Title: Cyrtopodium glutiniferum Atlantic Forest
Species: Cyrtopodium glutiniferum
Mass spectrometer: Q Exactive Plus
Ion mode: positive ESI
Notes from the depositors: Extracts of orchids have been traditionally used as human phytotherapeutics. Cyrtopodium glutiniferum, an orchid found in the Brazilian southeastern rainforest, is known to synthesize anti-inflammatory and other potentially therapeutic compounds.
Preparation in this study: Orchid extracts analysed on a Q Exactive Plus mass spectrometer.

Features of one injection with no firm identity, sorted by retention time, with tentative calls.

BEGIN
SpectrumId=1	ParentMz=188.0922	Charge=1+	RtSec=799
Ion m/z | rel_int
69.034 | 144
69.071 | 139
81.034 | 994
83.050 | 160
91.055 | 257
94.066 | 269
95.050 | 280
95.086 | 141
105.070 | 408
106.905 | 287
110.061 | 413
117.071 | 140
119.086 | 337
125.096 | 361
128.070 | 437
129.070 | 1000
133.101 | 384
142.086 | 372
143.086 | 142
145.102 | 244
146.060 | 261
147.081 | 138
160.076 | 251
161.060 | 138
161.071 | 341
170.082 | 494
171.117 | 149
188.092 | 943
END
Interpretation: Composition C8H14NO4+; not identified further.

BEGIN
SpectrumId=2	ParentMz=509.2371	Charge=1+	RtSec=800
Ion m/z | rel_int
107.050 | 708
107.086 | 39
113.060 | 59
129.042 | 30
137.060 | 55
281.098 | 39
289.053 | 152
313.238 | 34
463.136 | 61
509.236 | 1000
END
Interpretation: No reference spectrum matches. No confident formula. Small ions: 113.060 C6H9O2+, 107.086 C8H11+, 107.050 C7H7O+.

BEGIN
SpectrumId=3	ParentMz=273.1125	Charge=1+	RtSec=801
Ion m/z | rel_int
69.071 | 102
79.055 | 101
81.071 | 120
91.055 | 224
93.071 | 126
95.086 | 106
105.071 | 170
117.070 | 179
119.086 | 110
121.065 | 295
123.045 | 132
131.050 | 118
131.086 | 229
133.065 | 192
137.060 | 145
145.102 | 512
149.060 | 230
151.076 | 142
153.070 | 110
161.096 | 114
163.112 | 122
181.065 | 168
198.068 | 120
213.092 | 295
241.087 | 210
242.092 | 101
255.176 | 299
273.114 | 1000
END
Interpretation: Likely formula C16H16O4 ([M+H]+, ion C16H17O4+).
Peak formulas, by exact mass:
- 69.071 = C5H9+
- 79.055 = C6H7+
- 81.071 = C6H9+
- 91.055 = C7H7+
- 93.071 = C7H9+
- 95.086 = C7H11+
- 105.071 = C8H9+
- 117.070 = C9H9+
- 119.086 = C9H11+
- 121.065 = C8H9O+
- 123.045 = C7H7O2+
- 131.050 = C9H7O+
- 131.086 = C10H11+
- 133.065 = C9H9O+
- 137.060 = C8H9O2+
- 145.102 = C11H13+
- 149.060 = C9H9O2+
- 151.076 = C9H11O2+
- 153.070 = C12H9+
- 161.096 = C11H13O+
- 181.065 = C13H9O+
- 198.068 = C13H10O2+•
- 213.092 = C14H13O2+
- 241.087 = C15H13O3+
- 273.114 = precursor

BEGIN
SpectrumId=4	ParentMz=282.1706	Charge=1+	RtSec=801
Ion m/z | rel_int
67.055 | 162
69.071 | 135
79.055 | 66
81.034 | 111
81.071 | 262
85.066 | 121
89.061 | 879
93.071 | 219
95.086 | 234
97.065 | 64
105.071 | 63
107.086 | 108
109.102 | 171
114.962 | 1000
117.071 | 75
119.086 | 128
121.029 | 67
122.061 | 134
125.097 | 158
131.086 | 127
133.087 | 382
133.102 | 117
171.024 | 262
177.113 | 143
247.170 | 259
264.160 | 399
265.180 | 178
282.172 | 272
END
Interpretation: Composition C15H24NO4+; not identified further.
Peak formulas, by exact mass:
- 67.055 = C5H7+
- 69.071 = C5H9+
- 79.055 = C6H7+
- 81.034 = C5H5O+
- 81.071 = C6H9+
- 85.066 = C5H9O+
- 93.071 = C7H9+
- 95.086 = C7H11+
- 97.065 = C6H9O+
- 105.071 = C8H9+
- 107.086 = C8H11+
- 109.102 = C8H13+
- 117.071 = C9H9+
- 119.086 = C9H11+
- 121.029 = C7H5O2+
- 122.061 = C7H8NO+
- 125.097 = C8H13O+
- 131.086 = C10H11+
- 133.102 = C10H13+
- 282.172 = precursor

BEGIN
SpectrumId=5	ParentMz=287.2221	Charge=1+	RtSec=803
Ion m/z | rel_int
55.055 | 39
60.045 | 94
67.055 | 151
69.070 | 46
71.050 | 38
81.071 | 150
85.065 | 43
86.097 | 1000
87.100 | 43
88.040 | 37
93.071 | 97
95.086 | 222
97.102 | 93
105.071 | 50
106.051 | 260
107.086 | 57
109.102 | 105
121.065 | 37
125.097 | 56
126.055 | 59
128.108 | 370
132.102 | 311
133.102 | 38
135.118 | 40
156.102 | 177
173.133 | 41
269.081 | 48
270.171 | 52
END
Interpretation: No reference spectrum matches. No confident formula. Small ions: 125.097 C8H13O+, 109.102 C8H13+, 97.102 C7H13+, 95.086 C7H11+, 86.097 C5H12N+, 81.071 C6H9+, 67.055 C5H7+, 60.045 C2H6NO+.

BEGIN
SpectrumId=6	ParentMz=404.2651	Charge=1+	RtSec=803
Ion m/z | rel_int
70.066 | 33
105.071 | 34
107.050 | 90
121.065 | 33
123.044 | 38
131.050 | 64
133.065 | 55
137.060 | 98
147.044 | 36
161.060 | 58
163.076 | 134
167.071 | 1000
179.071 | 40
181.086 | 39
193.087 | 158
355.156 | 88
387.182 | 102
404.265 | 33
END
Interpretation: Best ion formula, uncertain: C20H38NO7+. The call may need more than this one scan.
Peak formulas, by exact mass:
- 107.050 = C7H7O+
- 131.050 = C9H7O+
- 133.065 = C9H9O+
- 137.060 = C8H9O2+
- 161.060 = C10H9O2+
- 163.076 = C10H11O2+
- 167.071 = C9H11O3+
- 193.087 = C11H13O3+
- 404.265 = precursor

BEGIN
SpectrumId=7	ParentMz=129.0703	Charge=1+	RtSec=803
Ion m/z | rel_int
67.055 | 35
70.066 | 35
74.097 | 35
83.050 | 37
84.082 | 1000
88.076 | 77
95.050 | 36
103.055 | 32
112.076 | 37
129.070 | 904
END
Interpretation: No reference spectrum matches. No confident formula.

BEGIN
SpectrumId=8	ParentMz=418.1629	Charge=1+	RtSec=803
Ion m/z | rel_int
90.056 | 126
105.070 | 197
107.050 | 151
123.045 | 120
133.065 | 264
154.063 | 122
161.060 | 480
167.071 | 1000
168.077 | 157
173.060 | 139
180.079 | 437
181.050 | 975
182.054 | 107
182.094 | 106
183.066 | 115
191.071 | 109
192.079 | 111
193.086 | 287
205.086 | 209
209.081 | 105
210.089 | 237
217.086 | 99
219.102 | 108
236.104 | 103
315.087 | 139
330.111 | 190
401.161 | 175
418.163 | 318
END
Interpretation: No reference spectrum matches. No confident formula. Small ions: 123.045 C7H7O2+, 107.050 C7H7O+, 105.070 C8H9+, 90.056 C3H8NO2+.

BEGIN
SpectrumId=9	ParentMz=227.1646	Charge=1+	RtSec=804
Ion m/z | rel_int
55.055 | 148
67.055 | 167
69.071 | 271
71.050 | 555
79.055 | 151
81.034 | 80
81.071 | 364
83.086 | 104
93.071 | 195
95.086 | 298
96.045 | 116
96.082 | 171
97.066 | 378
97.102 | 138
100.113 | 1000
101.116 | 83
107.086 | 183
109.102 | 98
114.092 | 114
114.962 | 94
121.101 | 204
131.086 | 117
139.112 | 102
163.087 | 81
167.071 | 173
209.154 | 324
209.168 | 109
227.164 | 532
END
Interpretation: Likely formula C13H22O3 ([M+H]+, ion C13H23O3+).
Peak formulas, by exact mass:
- 55.055 = C4H7+
- 67.055 = C5H7+
- 69.071 = C5H9+
- 71.050 = C4H7O+
- 79.055 = C6H7+
- 81.034 = C5H5O+
- 81.071 = C6H9+
- 83.086 = C6H11+
- 93.071 = C7H9+
- 95.086 = C7H11+
- 97.066 = C6H9O+
- 97.102 = C7H13+
- 107.086 = C8H11+
- 109.102 = C8H13+
- 121.101 = C9H13+
- 131.086 = C10H11+
- 139.112 = C9H15O+
- 209.154 = C13H21O2+
- 227.164 = precursor

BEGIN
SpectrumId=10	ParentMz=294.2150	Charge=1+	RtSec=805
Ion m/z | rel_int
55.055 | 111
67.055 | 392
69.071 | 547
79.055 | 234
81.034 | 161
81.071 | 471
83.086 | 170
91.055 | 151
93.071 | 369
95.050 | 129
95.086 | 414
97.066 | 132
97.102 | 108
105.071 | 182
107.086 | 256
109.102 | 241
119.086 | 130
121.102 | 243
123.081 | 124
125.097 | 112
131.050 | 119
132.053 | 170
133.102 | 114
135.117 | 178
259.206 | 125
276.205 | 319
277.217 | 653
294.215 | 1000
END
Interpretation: Best ion formula, uncertain: C18H29O3+. The selected precursor is its M+1 isotope peak.

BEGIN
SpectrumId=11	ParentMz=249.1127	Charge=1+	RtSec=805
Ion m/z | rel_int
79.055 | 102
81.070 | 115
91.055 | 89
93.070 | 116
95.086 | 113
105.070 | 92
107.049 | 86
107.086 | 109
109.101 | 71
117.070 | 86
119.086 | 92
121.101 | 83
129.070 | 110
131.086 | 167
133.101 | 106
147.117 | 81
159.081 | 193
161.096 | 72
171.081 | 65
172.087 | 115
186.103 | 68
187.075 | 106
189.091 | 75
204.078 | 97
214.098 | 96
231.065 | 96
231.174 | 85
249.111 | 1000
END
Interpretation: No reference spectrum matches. Candidate ion formulas, none certain: C14H17O4+ (score 0.91, explains 52%). Top candidate: [M+H]+ of C14H16O4. If C14H17O4+: peaks explained: 187.075 C12H11O2+, 171.081 C12H11O+, 161.096 C11H13O+, 159.081 C11H11O+, 147.117 C11H15+, 133.101 C10H13+, 131.086 C10H11+, 129.070 C10H9+, 121.101 C9H13+, 119.086 C9H11+, 117.070 C9H9+, 109.101 C8H13+, 107.086 C8H11+, 107.049 C7H7O+, 105.070 C8H9+, 95.086 C7H11+, 93.070 C7H9+, 91.055 C7H7+, 81.070 C6H9+, 79.055 C6H7+. Losses from the precursor: C5H8O4 to 117.070.

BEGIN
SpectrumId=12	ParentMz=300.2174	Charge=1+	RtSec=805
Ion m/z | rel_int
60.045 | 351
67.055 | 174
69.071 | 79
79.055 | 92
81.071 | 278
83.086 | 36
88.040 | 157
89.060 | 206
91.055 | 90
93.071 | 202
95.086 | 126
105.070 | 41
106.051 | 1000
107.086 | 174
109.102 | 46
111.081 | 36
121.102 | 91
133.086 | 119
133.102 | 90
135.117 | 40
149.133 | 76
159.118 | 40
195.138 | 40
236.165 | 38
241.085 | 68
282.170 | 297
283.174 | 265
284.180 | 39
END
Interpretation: Likely the lipid FA 13:1 amide of serine (C16H29NO4, [M+H]+).
Peak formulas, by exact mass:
- 60.045 = C2H6NO+
- 67.055 = C5H7+
- 69.071 = C5H9+
- 79.055 = C6H7+
- 81.071 = C6H9+
- 88.040 = C3H6NO2+
- 91.055 = C7H7+
- 93.071 = C7H9+
- 95.086 = C7H11+
- 105.070 = C8H9+
- 106.051 = C3H8NO3+
- 107.086 = C8H11+
- 109.102 = C8H13+
- 121.102 = C9H13+
- 133.102 = C10H13+
- 135.117 = C10H15+
- 149.133 = C11H17+
- 159.118 = C12H15+

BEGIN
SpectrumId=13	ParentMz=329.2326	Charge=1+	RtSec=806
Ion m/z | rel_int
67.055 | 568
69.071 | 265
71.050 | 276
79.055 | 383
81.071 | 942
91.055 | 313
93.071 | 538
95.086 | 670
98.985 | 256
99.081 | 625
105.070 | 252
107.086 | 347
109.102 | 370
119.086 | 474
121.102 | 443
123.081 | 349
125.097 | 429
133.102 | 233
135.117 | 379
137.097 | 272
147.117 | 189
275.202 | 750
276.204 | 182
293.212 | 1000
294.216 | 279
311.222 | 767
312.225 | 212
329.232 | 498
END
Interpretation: Composition C18H33O5+; not identified further. Likely class: Fatty Acyls.
Peak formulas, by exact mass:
- 67.055 = C5H7+
- 69.071 = C5H9+
- 71.050 = C4H7O+
- 79.055 = C6H7+
- 81.071 = C6H9+
- 91.055 = C7H7+
- 93.071 = C7H9+
- 95.086 = C7H11+
- 99.081 = C6H11O+
- 105.070 = C8H9+
- 107.086 = C8H11+
- 109.102 = C8H13+
- 119.086 = C9H11+
- 121.102 = C9H13+
- 123.081 = C8H11O+
- 125.097 = C8H13O+
- 133.102 = C10H13+
- 135.117 = C10H15+
- 137.097 = C9H13O+
- 147.117 = C11H15+
- 275.202 = C18H27O2+
- 311.222 = C18H31O4+
- 329.232 = precursor

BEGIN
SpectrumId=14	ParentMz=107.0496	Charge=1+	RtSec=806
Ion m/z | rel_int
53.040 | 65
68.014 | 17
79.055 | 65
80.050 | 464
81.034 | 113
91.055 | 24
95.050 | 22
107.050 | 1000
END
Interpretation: Composition C7H7O+; not identified further.

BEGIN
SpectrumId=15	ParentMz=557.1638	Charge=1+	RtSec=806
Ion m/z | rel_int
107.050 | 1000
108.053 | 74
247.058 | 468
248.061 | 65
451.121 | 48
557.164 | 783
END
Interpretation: Tentatively CC(=O)OCC1OC(Oc2ccc(COC(=O)C(O)(CC(=O)O)Cc3ccccc3)cc2)C(O)C(O)C1O or a related isomer (C26H30O12, [M+Na]+).
Peak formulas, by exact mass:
- 107.050 = C7H7O+
- 247.058 = C11H12NaO5+
- 557.164 = precursor
Ranked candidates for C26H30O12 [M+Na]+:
- CC(=O)OCC1OC(Oc2ccc(COC(=O)C(O)(CC(=O)O)Cc3ccccc3)cc2)C(O)C(O)C1O: 0.52
- other: 0.48

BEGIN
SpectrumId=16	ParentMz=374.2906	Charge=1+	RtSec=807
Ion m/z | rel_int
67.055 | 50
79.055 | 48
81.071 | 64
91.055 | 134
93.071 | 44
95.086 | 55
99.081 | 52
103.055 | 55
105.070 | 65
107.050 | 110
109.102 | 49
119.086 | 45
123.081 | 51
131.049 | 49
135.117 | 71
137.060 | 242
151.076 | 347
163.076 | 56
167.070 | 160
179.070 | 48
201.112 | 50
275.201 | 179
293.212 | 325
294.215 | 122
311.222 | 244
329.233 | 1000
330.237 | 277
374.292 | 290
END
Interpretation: Best ion formula, uncertain: C20H40NO5+. The call may need more than this one scan.

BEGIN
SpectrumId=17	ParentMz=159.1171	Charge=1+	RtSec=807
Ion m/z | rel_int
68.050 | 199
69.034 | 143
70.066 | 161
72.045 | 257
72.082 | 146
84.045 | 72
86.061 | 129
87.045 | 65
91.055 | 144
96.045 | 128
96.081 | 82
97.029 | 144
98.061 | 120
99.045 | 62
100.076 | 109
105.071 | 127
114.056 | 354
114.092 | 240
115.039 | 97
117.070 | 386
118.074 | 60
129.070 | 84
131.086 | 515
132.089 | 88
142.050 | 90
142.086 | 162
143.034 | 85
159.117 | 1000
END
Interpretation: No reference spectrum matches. No confident formula. Losses from the precursor: C2H4 to 131.086, C3H6 to 117.070, C5H8 to 91.055. Small ions: 131.086 C10H11+, 129.070 C10H9+, 117.070 C9H9+, 105.071 C8H9+, 91.055 C7H7+.

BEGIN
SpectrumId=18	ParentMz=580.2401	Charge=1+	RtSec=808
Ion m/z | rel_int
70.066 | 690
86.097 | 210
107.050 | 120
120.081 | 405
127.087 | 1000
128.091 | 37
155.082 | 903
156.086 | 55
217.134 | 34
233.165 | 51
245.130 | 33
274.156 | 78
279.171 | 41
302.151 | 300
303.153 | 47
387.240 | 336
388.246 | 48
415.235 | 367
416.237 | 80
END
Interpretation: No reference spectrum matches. No confident formula. Small ions: 155.082 C7H11N2O2+, 127.087 C6H11N2O+, 120.081 C8H10N+, 107.050 C7H7O+, 86.097 C5H12N+, 70.066 C4H8N+.

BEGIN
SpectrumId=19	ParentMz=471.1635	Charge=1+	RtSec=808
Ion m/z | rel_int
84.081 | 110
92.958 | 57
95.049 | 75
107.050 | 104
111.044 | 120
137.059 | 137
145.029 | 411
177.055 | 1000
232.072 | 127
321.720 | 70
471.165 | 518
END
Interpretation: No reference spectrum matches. No confident formula. Small ions: 111.044 C6H7O2+, 107.050 C7H7O+, 95.049 C6H7O+, 84.081 C5H10N+.
